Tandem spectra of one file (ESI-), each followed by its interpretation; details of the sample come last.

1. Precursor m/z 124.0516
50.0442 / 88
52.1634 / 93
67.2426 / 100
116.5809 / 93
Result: Best ion formula, uncertain: C5H6N3O-. This scan alone may not settle the call. Eluted at 764 s. Collision energy 40.

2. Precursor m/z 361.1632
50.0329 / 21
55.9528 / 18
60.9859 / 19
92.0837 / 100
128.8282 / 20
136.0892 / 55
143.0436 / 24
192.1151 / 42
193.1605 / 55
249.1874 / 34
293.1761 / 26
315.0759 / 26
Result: Best ion formula, uncertain: C18H26NaO6-. This ion alone may not settle the call. Much of the strong signal is not assigned to this ion. Eluted at 769 s. Collision energy 40.

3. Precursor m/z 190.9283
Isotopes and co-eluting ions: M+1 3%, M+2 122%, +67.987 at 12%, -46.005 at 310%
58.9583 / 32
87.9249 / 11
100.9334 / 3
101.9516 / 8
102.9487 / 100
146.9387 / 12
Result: Reads as inorganic or metal-containing ion. Eluted at 765 s. Collision energy 40.

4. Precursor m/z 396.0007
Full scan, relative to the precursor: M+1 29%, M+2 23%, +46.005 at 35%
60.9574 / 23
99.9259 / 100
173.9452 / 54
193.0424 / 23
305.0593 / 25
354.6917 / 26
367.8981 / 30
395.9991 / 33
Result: Reads as inorganic or metal-containing ion. Eluted at 768 s. Collision energy 40.

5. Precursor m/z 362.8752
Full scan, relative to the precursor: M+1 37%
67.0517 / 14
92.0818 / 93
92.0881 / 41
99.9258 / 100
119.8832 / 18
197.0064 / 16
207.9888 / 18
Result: Reads as inorganic or metal-containing ion. This scan alone may not settle the call. Eluted at 770 s. Collision energy 40.

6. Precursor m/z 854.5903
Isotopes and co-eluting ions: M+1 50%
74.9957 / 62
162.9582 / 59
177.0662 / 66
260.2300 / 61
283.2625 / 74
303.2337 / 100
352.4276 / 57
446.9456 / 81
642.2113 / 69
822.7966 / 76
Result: A weak lead: PC 38:4, C46H84NO8P, [M+HCOO]-. Much of the strong signal is not assigned to this ion. Eluted at 763 s. Collision energy 40.

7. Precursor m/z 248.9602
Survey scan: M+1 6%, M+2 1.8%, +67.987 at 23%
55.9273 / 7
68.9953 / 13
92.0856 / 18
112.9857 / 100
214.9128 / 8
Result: Ion formula C10H2O6P-; adduct and structure open. Possibly formed in the source. Much of the strong signal is not assigned to this ion. Eluted at 762 s. Collision energy 40.

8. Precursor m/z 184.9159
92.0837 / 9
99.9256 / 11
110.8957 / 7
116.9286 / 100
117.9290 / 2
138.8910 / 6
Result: Reads as inorganic or metal-containing ion. Eluted at 768 s. Collision energy 40.

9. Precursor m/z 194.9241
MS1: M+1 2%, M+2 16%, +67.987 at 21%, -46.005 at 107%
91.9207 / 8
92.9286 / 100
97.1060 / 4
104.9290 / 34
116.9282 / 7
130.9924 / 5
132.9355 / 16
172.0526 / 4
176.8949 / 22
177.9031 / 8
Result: Reads as inorganic or metal-containing ion. Eluted at 767 s. Collision energy 40.

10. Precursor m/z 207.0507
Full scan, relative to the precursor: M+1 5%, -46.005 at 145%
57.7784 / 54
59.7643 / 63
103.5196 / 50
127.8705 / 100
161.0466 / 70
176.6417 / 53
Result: Ion formula C7H11O7-; adduct and structure open. This scan alone may not settle the call. Much of the strong signal is not assigned to this ion. Eluted at 764 s. Collision energy 40.

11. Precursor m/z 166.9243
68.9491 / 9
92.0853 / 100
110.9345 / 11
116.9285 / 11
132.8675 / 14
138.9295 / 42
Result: Reads as inorganic or metal-containing ion. This scan alone may not settle the call. Eluted at 755 s. Collision energy 40.

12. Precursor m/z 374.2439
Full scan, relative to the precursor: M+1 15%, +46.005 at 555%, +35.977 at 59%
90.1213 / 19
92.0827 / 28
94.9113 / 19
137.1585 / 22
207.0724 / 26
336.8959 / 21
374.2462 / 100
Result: Best ion formula, uncertain: C21H32N3O3-. This ion alone may not settle the call. Eluted at 755 s. Collision energy 40.

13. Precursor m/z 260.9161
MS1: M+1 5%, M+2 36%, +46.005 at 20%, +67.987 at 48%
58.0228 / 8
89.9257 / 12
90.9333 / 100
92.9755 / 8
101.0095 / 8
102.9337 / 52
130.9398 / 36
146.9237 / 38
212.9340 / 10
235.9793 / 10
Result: Reads as inorganic or metal-containing ion. Eluted at 761 s. Collision energy 40.

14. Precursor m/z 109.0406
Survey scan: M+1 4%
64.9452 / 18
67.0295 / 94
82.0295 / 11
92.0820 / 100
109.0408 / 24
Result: Likely formula C5H6N2O ([M-H]-, ion C5H5N2O-). Eluted at 770 s. Collision energy 40.

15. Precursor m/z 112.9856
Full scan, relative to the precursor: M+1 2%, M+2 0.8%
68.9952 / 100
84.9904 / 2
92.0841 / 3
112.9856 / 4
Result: Tentatively Trifluoroacetic acid, O=C(O)C(F)(F)F or a related isomer (C2HF3O2, [M-H]-). Eluted at 760 s. Collision energy 40.
Structure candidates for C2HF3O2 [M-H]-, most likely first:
Trifluoroacetic acid, O=C(O)C(F)(F)F, p=0.48
not listed, p=0.52
Peak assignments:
112.9856 = precursor
68.9952 = CF3-

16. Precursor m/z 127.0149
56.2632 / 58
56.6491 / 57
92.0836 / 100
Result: Best ion formula, uncertain: C4H3N2O3-. This scan alone may not settle the call. Eluted at 764 s. Collision energy 40.

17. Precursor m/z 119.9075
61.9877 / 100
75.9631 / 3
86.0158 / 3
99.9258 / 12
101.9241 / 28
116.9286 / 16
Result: Reads as inorganic or metal-containing ion. Eluted at 766 s. Collision energy 40.

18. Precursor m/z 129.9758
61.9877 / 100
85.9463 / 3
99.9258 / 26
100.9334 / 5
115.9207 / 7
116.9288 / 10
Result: Reads as inorganic or metal-containing ion. The spectrum may be mixed. Eluted at 759 s. Collision energy 40.

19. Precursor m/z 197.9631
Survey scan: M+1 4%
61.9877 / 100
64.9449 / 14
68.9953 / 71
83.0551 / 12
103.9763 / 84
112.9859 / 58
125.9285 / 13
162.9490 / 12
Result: Likely salt cluster ion: C2NO5F3Na-. Eluted at 756 s. Collision energy 40.

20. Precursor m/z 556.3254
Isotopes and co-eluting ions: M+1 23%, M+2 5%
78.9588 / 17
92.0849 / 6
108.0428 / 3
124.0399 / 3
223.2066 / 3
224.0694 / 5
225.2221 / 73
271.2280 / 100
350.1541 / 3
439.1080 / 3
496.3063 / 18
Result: A weak lead: LPC 16:0;O, C24H50NO8P, [M+HCOO]-. Eluted at 764 s. Collision energy 40.
Peak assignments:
271.2280 = C16H31O3-
225.2221 = C15H29O-
224.0694 = C7H15NO5P-
78.9588 = O3P-

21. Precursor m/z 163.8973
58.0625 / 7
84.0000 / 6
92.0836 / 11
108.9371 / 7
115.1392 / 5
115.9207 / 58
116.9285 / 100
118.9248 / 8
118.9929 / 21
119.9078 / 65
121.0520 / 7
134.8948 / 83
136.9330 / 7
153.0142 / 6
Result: Reads as inorganic or metal-containing ion. Eluted at 768 s. Collision energy 40.

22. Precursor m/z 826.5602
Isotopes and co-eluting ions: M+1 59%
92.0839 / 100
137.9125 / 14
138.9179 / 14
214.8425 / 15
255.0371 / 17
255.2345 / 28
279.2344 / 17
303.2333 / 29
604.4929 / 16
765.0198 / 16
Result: Best ion formula, uncertain: C45H81NO10P-. Much of the strong signal is not assigned to this ion. Eluted at 755 s. Collision energy 40.

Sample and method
Organism or sample type: Canis lupus familiaris
MS platform: Thermo Q Exactive Orbitrap
Material: serum
Run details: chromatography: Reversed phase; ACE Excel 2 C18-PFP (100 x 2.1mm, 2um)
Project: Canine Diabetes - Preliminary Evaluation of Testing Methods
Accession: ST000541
